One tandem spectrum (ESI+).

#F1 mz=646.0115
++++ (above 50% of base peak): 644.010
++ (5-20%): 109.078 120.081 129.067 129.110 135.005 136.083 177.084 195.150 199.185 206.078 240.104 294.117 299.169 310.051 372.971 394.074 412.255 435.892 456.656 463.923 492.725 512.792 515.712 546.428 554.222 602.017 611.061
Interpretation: Small ions: 120.081 C8H10N+. Often a marker: 120.081 (phenylalanine immonium); isomers are possible. Eluted at 350 s.

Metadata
Source: Mus musculus
Instrument: maXis
Preparation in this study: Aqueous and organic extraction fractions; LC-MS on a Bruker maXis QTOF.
Extract: aqueous
Project: Mouse dataset
